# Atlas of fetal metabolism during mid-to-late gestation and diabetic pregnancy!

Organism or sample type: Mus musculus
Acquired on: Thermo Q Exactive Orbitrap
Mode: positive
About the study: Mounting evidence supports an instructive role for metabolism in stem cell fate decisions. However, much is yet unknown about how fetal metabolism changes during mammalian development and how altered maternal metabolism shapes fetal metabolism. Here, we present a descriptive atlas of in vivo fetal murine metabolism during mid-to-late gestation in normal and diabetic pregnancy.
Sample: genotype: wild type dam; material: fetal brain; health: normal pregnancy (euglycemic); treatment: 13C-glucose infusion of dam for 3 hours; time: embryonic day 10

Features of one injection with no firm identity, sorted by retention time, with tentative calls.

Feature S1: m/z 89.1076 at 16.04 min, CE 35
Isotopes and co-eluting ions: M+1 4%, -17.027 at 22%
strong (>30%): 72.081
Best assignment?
Ion C4H13N2+, likely [M+H]+ of C4H12N2; structure open. Class: Organonitrogen compounds.
Ranked candidates for C4H12N2 [M+H]+: Putrescine, NCCCCN (0.14); 1,1-Dimethylethylenediamine, CN(C)CCN (0.05); 3-aminopropyl(methanidyl)azanium, [CH2-][NH2+]CCCN (0.05); N-Ethylethylenediamine, CCNCCN (0.04); other (0.72)
Peaks: 72.081 C4H10N+

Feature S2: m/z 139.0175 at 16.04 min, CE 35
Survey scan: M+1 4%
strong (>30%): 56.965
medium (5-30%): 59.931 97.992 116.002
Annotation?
Likely calcium adduct ion: CaC4H7N2O+. A better scan would help confirm this.

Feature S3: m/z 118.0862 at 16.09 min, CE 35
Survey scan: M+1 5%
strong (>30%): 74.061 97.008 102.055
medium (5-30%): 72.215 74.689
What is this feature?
The ion is C5H12NO2+.
Peaks: 74.061 C3H8NO+; 102.055 C4H8NO2+

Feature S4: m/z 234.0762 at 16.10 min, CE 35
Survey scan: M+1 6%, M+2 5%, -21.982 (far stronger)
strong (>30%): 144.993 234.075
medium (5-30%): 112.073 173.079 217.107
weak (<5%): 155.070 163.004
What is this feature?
[M+Na]+ of C7H17NO4S; best candidate, uncertain: C[N+](C)(CCO)CCCS(=O)(=O)[O-]. Class: Organic sulfonic acids and derivatives.
Ranked candidates for C7H17NO4S [M+Na]+: C[N+](C)(CCO)CCCS(=O)(=O)[O-] (0.59); other (0.41)
Peaks: 112.073 C4H11NNaO+; 144.993 C3H6NaO3S+; 173.079 C6H14NaO4+; 234.075 C7H17NNaO4S+ precursor

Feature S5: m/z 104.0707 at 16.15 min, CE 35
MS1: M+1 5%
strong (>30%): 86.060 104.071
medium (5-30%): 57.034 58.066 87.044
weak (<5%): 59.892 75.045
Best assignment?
[M+H]+ of C4H9NO2; best candidate, uncertain: 3-aminoisobutanoic acid, CC(CN)C(=O)O.
Ranked candidates for C4H9NO2 [M+H]+: 3-aminoisobutanoic acid, CC(CN)C(=O)O (0.62); other (0.38)
Peaks: 57.034 C3H5O+; 58.066 C3H8N+; 75.045 C3H7O2+; 86.060 C4H8NO+; 87.044 C4H7O2+; 104.071 C4H10NO2+ precursor

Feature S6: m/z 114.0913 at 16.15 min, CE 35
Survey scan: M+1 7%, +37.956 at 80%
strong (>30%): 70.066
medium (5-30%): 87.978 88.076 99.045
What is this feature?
The ion is C6H12NO+.
Ranked candidates for C6H13NO2 [M+H-H2O]+: 4-(2-Hydroxyethyl)morpholine, OCCN1CCOCC1 (0.26); other (0.74)
Peaks: 70.066 C4H8N+; 88.076 C4H10NO+

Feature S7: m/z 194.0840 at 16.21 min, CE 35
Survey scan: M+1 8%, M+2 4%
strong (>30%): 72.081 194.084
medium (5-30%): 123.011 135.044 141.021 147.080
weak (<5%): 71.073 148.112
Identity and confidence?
Best ion formula, uncertain: C7H16NO3S+.
Peaks: 72.081 C4H10N+; 123.011 C3H7O3S+; 194.084 C7H16NO3S+ precursor

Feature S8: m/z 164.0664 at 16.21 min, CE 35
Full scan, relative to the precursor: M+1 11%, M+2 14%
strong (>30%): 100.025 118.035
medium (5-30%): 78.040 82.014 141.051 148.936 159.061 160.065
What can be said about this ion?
Likely magnesium adduct ion: MgC6H10N3O+.

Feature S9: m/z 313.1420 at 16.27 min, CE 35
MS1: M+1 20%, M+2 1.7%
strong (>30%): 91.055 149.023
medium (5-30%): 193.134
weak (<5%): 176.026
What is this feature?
[M+H]+ of C19H20O4; probably Benzyl butyl phthalate, CCCCOC(=O)c1ccccc1C(=O)OCc1ccccc1 or a near isomer. Class: Benzene and substituted derivatives.
Ranked candidates for C19H20O4 [M+H]+: Benzyl butyl phthalate, CCCCOC(=O)c1ccccc1C(=O)OCc1ccccc1 (0.86); other (0.14)
Peaks: 91.055 C7H7+; 149.023 C8H5O3+

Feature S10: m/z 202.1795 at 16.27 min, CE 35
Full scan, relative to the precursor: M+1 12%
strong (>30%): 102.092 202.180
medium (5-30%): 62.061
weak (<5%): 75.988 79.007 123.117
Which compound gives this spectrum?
[M+H]+ of C11H23NO2, probably 4-Hydroxy-1-(2-hydroxyethyl)-2,2,6,6-tetramethylpiperidine, CC1(C)CC(O)CC(C)(C)N1CCO. Class: Piperidines.
Ranked candidates for C11H23NO2 [M+H]+: 4-Hydroxy-1-(2-hydroxyethyl)-2,2,6,6-tetramethylpiperidine, CC1(C)CC(O)CC(C)(C)N1CCO (0.78); 1-(2-hydroxyethyl)-2,2,5,6-tetramethylpiperidin-4-ol, CC1C(O)CC(C)(C)N(CCO)C1C (0.04); 1-(2-hydroxyethyl)-2,2,5,5-tetramethylpiperidin-4-ol, CC1(C)CN(CCO)C(C)(C)CC1O (0.04); other (0.14)
Peaks: 62.061 C2H8NO+; 102.092 C5H12NO+; 123.117 C9H15+; 202.180 C11H24NO2+ precursor

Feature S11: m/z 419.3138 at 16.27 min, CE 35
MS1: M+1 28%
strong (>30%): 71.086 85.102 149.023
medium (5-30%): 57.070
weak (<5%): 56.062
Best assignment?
Tentative formulas, best first: C26H43O4+, score 0.89. If C26H43O4+: fragment formulas: 149.023 C8H5O3+, 85.102 C6H13+, 71.086 C5H11+, 57.070 C4H9+. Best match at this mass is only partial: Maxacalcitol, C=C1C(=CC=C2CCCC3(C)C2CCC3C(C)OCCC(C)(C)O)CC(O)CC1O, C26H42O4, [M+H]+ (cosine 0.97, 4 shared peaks).

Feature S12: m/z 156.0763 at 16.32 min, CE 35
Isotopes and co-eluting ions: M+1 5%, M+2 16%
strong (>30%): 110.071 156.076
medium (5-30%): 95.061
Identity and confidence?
Ion C6H10N3O2+, likely [M+H]+ of C6H9N3O2; structure open.
Ranked candidates for C6H9N3O2 [M+H]+: histidine, NC(Cc1c[nH]cn1)C(=O)O (0.38); 3-Imidazolyl-alanine, NC(Cc1ncc[nH]1)C(=O)O (0.06); Cc1ncc(N)n1CC(=O)O (in silico) (0.04); other (0.52)
Peaks: 95.061 C5H7N2+; 110.071 C5H8N3+; 156.076 C6H10N3O2+ precursor

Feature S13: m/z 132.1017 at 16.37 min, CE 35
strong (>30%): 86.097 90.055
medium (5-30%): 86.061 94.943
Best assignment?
Ion C6H14NO2+, likely [M+H]+ of C6H13NO2; structure open. Class: Carboxylic acids and derivatives. The spectrum may be mixed.
Ranked candidates for C6H13NO2 [M+H]+: 2-(propylamino)propanoic acid, CCCNC(C)C(=O)O (0.12); other (0.88)
Peaks: 86.061 C4H8NO+; 86.097 C5H12N+; 90.055 C3H8NO2+

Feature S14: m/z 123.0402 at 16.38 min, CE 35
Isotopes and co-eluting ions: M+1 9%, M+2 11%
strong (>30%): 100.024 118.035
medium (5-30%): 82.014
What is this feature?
Likely magnesium adduct ion: MgC4H7N2O+.

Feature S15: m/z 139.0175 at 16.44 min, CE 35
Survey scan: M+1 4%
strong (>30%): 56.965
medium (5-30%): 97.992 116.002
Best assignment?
Likely calcium adduct ion: CaC4H7N2O+. A better scan would help confirm this.

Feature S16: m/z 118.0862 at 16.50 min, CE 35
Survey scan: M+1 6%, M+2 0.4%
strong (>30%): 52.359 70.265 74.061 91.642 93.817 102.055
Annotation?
The ion is C5H12NO2+.
Peaks: 74.061 C3H8NO+; 102.055 C4H8NO2+

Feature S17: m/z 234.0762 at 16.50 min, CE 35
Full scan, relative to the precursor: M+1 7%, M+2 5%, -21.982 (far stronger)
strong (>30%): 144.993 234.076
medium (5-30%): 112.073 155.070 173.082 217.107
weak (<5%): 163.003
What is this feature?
[M+Na]+ of C7H17NO4S; best candidate, uncertain: C[N+](C)(CCO)CCCS(=O)(=O)[O-]. Class: Organic sulfonic acids and derivatives.
Ranked candidates for C7H17NO4S [M+Na]+: C[N+](C)(CCO)CCCS(=O)(=O)[O-] (0.59); other (0.41)
Peaks: 112.073 C4H11NNaO+; 144.993 C3H6NaO3S+; 163.003 C3H8NaO4S+; 234.076 C7H17NNaO4S+ precursor

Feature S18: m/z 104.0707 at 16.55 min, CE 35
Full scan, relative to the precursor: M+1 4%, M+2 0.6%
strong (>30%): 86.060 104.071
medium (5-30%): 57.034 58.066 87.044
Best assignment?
[M+H]+ of C4H9NO2; best candidate, uncertain: 3-aminoisobutanoic acid, CC(CN)C(=O)O.
Ranked candidates for C4H9NO2 [M+H]+: 3-aminoisobutanoic acid, CC(CN)C(=O)O (0.62); other (0.38)
Peaks: 57.034 C3H5O+; 58.066 C3H8N+; 86.060 C4H8NO+; 87.044 C4H7O2+; 104.071 C4H10NO2+ precursor

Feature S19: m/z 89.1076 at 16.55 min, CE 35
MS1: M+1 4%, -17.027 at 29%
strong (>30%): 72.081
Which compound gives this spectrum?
[M+H]+ of C4H12N2, probably Putrescine, NCCCCN. Class: Organonitrogen compounds.
Ranked candidates for C4H12N2 [M+H]+: Putrescine, NCCCCN (0.90); other (0.10)
Peaks: 72.081 C4H10N+

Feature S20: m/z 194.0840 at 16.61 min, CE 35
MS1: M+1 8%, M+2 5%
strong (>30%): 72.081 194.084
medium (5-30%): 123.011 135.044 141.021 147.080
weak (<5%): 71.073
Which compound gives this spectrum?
Best ion formula, uncertain: C7H16NO3S+.
Peaks: 72.081 C4H10N+; 123.011 C3H7O3S+; 194.084 C7H16NO3S+ precursor

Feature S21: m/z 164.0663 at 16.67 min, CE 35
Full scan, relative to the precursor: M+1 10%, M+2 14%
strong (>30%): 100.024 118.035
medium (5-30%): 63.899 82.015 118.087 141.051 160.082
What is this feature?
Likely magnesium adduct ion: MgC6H10N3O+.

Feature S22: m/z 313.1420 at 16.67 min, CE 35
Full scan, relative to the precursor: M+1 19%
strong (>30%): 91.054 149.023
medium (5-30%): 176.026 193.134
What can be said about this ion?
[M+H]+ of C19H20O4; probably Benzyl butyl phthalate, CCCCOC(=O)c1ccccc1C(=O)OCc1ccccc1 or a near isomer. Class: Benzene and substituted derivatives.
Ranked candidates for C19H20O4 [M+H]+: Benzyl butyl phthalate, CCCCOC(=O)c1ccccc1C(=O)OCc1ccccc1 (0.86); other (0.14)
Peaks: 91.054 C7H7+; 149.023 C8H5O3+

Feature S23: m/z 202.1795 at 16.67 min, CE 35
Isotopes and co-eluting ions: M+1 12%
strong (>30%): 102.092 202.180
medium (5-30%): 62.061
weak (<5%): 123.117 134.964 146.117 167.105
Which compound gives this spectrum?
[M+H]+ of C11H23NO2, probably 4-Hydroxy-1-(2-hydroxyethyl)-2,2,6,6-tetramethylpiperidine, CC1(C)CC(O)CC(C)(C)N1CCO. Class: Piperidines.
Ranked candidates for C11H23NO2 [M+H]+: 4-Hydroxy-1-(2-hydroxyethyl)-2,2,6,6-tetramethylpiperidine, CC1(C)CC(O)CC(C)(C)N1CCO (0.78); 1-(2-hydroxyethyl)-2,2,5,6-tetramethylpiperidin-4-ol, CC1C(O)CC(C)(C)N(CCO)C1C (0.04); 1-(2-hydroxyethyl)-2,2,5,5-tetramethylpiperidin-4-ol, CC1(C)CN(CCO)C(C)(C)CC1O (0.04); other (0.14)
Peaks: 62.061 C2H8NO+; 102.092 C5H12NO+; 123.117 C9H15+; 146.117 C7H16NO2+; 202.180 C11H24NO2+ precursor

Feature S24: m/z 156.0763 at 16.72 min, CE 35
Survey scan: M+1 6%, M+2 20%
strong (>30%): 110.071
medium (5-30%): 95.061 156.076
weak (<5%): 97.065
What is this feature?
Ion C6H10N3O2+, likely [M+H]+ of C6H9N3O2; structure open.
Ranked candidates for C6H9N3O2 [M+H]+: histidine, NC(Cc1c[nH]cn1)C(=O)O (0.38); Cc1ncc(N)n1CC(=O)O (in silico) (0.03); other (0.59)
Peaks: 95.061 C5H7N2+; 110.071 C5H8N3+; 156.076 C6H10N3O2+ precursor

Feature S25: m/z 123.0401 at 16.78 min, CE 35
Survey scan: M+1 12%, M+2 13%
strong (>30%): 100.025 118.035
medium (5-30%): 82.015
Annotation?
Likely magnesium adduct ion: MgC4H7N2O+.

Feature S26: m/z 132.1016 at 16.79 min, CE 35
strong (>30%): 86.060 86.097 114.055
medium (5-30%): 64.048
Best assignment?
Ion C6H14NO2+, likely [M+H]+ of C6H13NO2; structure open. Class: Carboxylic acids and derivatives. The spectrum may be mixed.
Ranked candidates for C6H13NO2 [M+H]+: Leucine, CC(C)CC(N)C(=O)O (0.11); Isoleucine, CCC(C)C(N)C(=O)O (0.04); other (0.85)
Peaks: 86.060 C4H8NO+; 86.097 C5H12N+

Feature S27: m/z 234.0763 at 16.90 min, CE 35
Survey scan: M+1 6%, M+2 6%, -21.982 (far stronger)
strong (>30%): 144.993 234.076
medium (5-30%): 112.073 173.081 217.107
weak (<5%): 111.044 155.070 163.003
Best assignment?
[M+Na]+ of C7H17NO4S; best candidate, uncertain: C[N+](C)(CCO)CCCS(=O)(=O)[O-]. Class: Organic sulfonic acids and derivatives.
Ranked candidates for C7H17NO4S [M+Na]+: C[N+](C)(CCO)CCCS(=O)(=O)[O-] (0.59); other (0.41)
Peaks: 111.044 C6H7O2+; 112.073 C4H11NNaO+; 144.993 C3H6NaO3S+; 163.003 C3H8NaO4S+; 234.076 C7H17NNaO4S+ precursor

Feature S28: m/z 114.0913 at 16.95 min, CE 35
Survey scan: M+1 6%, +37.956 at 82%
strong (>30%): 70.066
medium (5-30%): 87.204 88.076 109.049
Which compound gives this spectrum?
Ion C6H12NO+, likely [M+H]+ of C6H11NO; structure open.
Ranked candidates for C6H11NO [M+H]+: 2,4,5-trimethyl-2,5-dihydro-1,3-oxazole, CC1=NC(C)OC1C (0.14); other (0.86)
Peaks: 70.066 C4H8N+; 88.076 C4H10NO+

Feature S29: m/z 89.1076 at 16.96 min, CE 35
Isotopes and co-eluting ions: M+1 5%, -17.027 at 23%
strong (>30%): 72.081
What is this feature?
[M+H]+ of C4H12N2, probably Putrescine, NCCCCN. Class: Organonitrogen compounds.
Ranked candidates for C4H12N2 [M+H]+: Putrescine, NCCCCN (0.90); other (0.10)
Peaks: 72.081 C4H10N+

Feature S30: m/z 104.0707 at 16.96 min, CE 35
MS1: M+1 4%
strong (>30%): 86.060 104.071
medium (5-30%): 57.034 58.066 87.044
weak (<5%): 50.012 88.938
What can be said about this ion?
[M+H]+ of C4H9NO2; best candidate, uncertain: 3-aminoisobutanoic acid, CC(CN)C(=O)O.
Ranked candidates for C4H9NO2 [M+H]+: 3-aminoisobutanoic acid, CC(CN)C(=O)O (0.62); other (0.38)
Peaks: 57.034 C3H5O+; 58.066 C3H8N+; 86.060 C4H8NO+; 87.044 C4H7O2+; 104.071 C4H10NO2+ precursor
